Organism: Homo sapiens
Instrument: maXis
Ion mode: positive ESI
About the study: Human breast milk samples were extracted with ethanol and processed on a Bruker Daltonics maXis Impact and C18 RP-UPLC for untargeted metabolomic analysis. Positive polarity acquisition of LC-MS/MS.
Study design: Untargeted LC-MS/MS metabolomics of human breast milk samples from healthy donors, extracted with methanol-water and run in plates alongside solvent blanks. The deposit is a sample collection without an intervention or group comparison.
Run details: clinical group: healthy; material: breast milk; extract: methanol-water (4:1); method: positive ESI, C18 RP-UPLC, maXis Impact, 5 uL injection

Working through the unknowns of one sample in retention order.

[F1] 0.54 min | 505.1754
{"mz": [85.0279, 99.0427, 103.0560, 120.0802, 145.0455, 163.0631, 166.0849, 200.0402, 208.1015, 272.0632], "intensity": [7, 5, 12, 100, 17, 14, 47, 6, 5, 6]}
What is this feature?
Low-mass fragments fit 120.0802 C8H10N+, 85.0279 C4H5O2+. Possible markers: 120.0802 (phenylalanine immonium). No formula scored well. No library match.

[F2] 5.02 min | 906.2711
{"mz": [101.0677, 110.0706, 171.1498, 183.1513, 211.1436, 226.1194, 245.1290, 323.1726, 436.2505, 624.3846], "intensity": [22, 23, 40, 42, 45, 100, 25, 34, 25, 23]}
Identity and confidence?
Low-mass fragments fit 171.1498 C9H19N2O+, 110.0706 C5H8N3+. Possible markers: 110.0706 (histidine immonium). No formula scored well. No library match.

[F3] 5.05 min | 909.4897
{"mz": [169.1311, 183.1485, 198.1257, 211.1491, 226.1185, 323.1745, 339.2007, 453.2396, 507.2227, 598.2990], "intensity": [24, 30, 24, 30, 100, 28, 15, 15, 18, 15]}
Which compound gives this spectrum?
No formula scored well. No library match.

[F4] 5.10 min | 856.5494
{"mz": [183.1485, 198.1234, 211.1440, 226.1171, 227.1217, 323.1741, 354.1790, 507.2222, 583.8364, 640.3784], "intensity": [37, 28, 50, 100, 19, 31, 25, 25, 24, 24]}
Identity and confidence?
No formula scored well. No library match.

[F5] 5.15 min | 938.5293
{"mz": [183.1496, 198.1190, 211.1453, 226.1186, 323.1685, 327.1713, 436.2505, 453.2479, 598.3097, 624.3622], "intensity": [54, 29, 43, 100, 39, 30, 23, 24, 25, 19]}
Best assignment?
No formula scored well. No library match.

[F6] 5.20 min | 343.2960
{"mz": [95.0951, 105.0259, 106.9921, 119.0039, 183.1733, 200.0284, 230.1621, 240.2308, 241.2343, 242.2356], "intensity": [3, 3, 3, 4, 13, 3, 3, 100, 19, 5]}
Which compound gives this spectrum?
The ion is C19H39N2O3+. This scan alone may not settle the call.

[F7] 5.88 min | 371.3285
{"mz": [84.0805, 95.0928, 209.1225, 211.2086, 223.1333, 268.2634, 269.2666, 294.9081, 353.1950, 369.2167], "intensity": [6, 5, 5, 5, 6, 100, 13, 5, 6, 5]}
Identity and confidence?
Best ion formula, uncertain: C21H43N2O3+. This scan alone may not settle the call. Estimated probability 0.77.
Fragment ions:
268.2634 C17H34NO+
84.0805 C5H10N+

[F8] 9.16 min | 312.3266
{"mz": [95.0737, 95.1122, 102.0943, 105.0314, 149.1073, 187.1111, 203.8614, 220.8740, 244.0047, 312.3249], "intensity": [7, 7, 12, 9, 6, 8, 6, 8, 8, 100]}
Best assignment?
Best ion formula, uncertain: C20H42NO+. This scan alone may not settle the call.

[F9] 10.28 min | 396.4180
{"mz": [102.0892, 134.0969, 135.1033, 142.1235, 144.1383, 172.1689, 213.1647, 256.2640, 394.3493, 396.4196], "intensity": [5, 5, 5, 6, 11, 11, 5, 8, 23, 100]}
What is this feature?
Best ion formula, uncertain: C26H54NO+. This scan alone may not settle the call.

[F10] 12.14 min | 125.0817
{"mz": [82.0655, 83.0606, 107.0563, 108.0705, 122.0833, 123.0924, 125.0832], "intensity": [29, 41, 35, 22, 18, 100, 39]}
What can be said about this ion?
Best ion formula, uncertain: C5H9N4+.
